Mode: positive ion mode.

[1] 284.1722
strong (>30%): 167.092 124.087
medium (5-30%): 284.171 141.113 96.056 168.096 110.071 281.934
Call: Tentative formulas, best first: C12H22N5O3+ (score 0.71, explains 83%). The first would be C12H21N5O3 as [M+H]+. Under C12H22N5O3+: peaks explained: 141.113 C6H13N4+, 124.087 C6H10N3+, 110.071 C5H8N3+, 96.056 C4H6N3+. Elutes at 2.2 min.

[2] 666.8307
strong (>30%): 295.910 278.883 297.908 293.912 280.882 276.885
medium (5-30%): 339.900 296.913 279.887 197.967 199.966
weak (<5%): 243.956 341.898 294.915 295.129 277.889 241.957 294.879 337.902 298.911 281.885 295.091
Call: Reads as inorganic or metal-containing ion. Elutes at 2.2 min.

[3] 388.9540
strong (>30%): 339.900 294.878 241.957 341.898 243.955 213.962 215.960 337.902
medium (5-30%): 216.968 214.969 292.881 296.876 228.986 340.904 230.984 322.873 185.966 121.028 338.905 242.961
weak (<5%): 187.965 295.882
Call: Reads as inorganic or metal-containing ion. Elutes at 2.4 min.

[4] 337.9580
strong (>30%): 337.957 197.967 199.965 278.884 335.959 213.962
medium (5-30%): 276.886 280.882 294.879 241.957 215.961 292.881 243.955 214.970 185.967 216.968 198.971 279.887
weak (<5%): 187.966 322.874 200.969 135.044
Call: Reads as inorganic or metal-containing ion. Elutes at 2.5 min.

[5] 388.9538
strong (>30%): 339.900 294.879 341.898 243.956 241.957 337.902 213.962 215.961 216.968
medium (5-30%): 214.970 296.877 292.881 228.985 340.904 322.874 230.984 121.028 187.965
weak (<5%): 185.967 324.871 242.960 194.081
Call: Reads as inorganic or metal-containing ion. Elutes at 2.5 min.

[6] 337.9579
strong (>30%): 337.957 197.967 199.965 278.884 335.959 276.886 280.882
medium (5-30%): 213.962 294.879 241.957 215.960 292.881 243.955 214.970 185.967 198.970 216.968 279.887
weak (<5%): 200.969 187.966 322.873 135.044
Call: Reads as inorganic or metal-containing ion. Elutes at 2.5 min.

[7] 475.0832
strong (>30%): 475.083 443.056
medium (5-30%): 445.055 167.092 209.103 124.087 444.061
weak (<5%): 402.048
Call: Precursor loses CH4O to 443.056. Low-mass fragments fit 124.087 C6H10N3+. Elutes at 2.7 min.

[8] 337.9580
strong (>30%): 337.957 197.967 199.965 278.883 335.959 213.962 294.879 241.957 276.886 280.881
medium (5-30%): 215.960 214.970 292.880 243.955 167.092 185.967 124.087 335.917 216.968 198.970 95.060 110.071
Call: Reads as inorganic or metal-containing ion. Elutes at 2.7 min.

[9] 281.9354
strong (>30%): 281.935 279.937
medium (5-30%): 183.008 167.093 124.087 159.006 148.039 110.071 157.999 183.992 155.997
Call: Unknown. Elutes at 2.7 min.

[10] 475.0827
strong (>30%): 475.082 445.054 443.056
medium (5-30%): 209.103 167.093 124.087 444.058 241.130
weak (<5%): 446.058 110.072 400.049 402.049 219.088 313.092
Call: Precursor loses CH4O to 443.056, C2H5NO2 to 400.049. Elutes at 2.7 min.

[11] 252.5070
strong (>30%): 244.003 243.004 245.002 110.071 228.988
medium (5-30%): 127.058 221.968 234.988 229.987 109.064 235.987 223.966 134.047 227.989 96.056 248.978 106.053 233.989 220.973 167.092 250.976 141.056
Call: No confident match or formula. Elutes at 2.8 min.

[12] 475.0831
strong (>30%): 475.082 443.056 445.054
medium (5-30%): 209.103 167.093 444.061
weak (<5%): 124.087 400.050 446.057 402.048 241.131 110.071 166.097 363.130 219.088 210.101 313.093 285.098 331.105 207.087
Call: Precursor loses CH4O to 443.056, C2H5NO2 to 400.050. Low-mass fragments fit 166.097 C8H12N3O+, 124.087 C6H10N3+, 110.071 C5H8N3+. Elutes at 2.8 min.

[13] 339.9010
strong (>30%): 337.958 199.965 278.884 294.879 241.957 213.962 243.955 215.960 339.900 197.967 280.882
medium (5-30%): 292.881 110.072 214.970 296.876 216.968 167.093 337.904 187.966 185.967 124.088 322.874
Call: Reads as inorganic or metal-containing ion. Elutes at 2.8 min.

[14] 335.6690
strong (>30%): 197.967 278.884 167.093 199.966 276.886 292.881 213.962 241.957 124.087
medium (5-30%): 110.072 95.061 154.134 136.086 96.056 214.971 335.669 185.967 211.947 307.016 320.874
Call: Reads as inorganic or metal-containing ion. Elutes at 2.8 min.

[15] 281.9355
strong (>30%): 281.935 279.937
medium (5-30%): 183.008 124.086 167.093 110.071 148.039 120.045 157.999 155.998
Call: No confident match or formula. Elutes at 2.8 min.

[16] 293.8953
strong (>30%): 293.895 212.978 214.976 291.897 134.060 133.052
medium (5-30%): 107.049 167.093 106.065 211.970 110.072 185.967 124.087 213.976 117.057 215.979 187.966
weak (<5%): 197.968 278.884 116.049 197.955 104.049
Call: Reads as inorganic or metal-containing ion. Elutes at 2.9 min.

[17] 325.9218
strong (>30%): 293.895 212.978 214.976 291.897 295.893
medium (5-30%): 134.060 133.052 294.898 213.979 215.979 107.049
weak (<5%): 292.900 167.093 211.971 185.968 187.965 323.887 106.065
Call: Reads as inorganic or metal-containing ion. Elutes at 2.9 min.

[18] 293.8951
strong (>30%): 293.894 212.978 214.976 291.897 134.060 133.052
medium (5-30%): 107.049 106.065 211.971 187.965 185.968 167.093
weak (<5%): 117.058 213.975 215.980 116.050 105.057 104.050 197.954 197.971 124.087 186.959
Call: Reads as inorganic or metal-containing ion. Elutes at 2.9 min.

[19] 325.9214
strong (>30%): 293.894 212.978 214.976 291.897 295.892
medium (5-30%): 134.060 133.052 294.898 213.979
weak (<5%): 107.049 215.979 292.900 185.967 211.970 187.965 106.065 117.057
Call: Reads as inorganic or metal-containing ion. Elutes at 2.9 min.

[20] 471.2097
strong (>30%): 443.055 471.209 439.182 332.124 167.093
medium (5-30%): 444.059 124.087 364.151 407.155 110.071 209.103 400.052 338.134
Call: Low-mass fragments fit 124.087 C6H10N3+, 110.071 C5H8N3+. Elutes at 2.9 min.

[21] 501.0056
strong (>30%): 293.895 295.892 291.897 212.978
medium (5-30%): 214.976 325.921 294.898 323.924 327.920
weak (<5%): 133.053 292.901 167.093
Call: Reads as inorganic or metal-containing ion. Elutes at 2.9 min.

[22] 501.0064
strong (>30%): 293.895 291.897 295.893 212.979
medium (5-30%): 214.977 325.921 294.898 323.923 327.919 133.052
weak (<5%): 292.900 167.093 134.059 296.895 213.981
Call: Reads as inorganic or metal-containing ion. Elutes at 3.0 min.

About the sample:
Sample origin: Suberea (sponge)
Study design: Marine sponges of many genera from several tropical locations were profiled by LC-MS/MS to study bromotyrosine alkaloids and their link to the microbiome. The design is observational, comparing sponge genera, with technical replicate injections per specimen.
Material: frozen sponge tissue
Extract: dichloromethane-methanol (1:1)
Method: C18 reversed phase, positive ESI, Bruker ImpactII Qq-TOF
Setting: Solomon Islands
Data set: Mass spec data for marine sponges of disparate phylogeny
Tags: Marine sponge, Natural products
MassIVE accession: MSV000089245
